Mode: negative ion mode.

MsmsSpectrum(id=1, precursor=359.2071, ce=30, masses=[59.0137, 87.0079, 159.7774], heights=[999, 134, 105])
Ion formula C18H31O7-; adduct and structure open. (p = 0.96) The spectrum may be mixed. tR 15.0 min.
Peaks: 59.0137 C2H3O2- | 87.0079 C3H3O3-

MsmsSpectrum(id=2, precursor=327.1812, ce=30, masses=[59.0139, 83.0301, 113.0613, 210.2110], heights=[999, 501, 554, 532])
Tentative composition C17H27O6-. (p = 0.85) The spectrum may be mixed. tR 15.0 min.
Peaks: 59.0139 C2H3O2- | 113.0613 C6H9O2-

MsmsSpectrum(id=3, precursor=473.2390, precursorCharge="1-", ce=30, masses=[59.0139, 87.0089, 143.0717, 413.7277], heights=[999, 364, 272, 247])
Tentative composition C23H37O10-. A better scan would help confirm this. (p = 0.71) The spectrum may be mixed. tR 15.0 min.
Peaks: 59.0139 C2H3O2- | 87.0089 C3H3O3- | 143.0717 C7H11O3-

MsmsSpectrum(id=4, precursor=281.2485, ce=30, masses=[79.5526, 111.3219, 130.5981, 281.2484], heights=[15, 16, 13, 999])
Ion formula C18H33O2-; adduct and structure open. May be an in-source fragment. tR 15.0 min.

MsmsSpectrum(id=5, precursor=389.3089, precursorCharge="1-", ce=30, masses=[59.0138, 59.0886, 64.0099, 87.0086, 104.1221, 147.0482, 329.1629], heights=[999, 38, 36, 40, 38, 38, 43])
Formula candidates: C22H45O3S-, score 0.62. If right, neutral C22H46O3S, [M-H]-. The spectrum may be mixed. tR 15.0 min.

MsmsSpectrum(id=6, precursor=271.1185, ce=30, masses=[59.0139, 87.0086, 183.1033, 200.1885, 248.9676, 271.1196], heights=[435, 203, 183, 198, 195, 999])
Tentative composition C13H19O6-. (p = 0.54) The spectrum may be mixed. tR 15.0 min.
Peaks: 59.0139 C2H3O2- | 87.0086 C3H3O3- loss of C10H16O3 | 183.1033 C10H15O3- loss of C3H4O3 | 271.1196 C13H19O6- precursor

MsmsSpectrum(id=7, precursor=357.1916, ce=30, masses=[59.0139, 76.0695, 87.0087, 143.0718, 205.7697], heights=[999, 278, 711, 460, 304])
Tentative composition C18H29O7-. (p = 0.85) The spectrum may be mixed. tR 15.0 min.
Peaks: 59.0139 C2H3O2- | 87.0087 C3H3O3- | 143.0718 C7H11O3-

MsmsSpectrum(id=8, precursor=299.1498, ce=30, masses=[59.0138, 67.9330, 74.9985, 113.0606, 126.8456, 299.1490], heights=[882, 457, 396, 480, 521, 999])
Tentative composition C15H23O6-. A better scan would help confirm this. The spectrum may be mixed. tR 15.0 min.

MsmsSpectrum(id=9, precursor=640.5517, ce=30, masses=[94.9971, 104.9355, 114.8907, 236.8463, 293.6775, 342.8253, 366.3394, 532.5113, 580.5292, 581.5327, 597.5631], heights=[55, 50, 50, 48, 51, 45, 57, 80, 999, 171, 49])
A weak lead: Cer 36:1;O3, C36H71NO4, [M+CH3COO]-. A better scan would help confirm this. (p = 0.67). tR 15.0 min.
Peaks: 532.5113 C35H66NO2- loss of C3H8O4 | 580.5292 C36H70NO4- loss of C2H4O2

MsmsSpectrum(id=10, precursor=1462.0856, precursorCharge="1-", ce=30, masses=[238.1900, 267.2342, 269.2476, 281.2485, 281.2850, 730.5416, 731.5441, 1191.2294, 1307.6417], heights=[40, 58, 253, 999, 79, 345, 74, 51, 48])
Likely the lipid PE 35:1 (C40H78NO8P, [2M-H]-). This ion alone may not settle the call. (p = 0.82). tR 15.0 min.
Peaks: 269.2476 C17H33O2- | 281.2485 C18H33O2- | 281.2850 C19H37O-

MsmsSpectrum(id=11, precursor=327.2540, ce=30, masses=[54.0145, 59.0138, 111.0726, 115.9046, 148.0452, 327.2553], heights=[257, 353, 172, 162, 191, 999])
Tentative composition C19H35O4-. The spectrum may be mixed. tR 15.0 min.

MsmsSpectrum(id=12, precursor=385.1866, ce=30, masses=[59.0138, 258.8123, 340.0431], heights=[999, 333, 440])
Tentative composition C19H29O8-. A better scan would help confirm this. (p = 0.88) The spectrum may be mixed. tR 15.0 min.
Peaks: 59.0138 C2H3O2-

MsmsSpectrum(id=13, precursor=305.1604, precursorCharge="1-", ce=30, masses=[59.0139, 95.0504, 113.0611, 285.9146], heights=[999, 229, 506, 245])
Tentative composition C14H25O7-. A better scan would help confirm this. (p = 0.89). tR 15.0 min.
Peaks: 59.0139 C2H3O2- | 95.0504 C6H7O- | 113.0611 C6H9O2- loss of C8H16O5

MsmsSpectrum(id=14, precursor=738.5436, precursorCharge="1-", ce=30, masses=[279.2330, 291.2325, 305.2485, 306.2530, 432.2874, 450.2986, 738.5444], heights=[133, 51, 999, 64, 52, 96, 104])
Tentative composition C42H77NO7P-. tR 15.0 min.
Peaks: 279.2330 C18H31O2- | 291.2325 C19H31O2- | 305.2485 C20H33O2- | 432.2874 C22H43NO5P- | 450.2986 C22H45NO6P- | 738.5444 C42H77NO7P- precursor

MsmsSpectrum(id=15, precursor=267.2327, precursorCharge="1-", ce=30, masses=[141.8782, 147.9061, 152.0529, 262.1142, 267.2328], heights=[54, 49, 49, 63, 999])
Ion formula C17H31O2-; adduct and structure open. May be an in-source fragment. tR 15.0 min.

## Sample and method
Species: Caenorhabditis elegans
MS platform: Thermo Orbitrap ID-X Tribrid
Genotype: wild type
Time: day 1 adult
Medium: NGM plates with OP50, 51 mM NaCl
Material: whole worms (day 1 adults)
Method: negative mode lipidomics, C18
Run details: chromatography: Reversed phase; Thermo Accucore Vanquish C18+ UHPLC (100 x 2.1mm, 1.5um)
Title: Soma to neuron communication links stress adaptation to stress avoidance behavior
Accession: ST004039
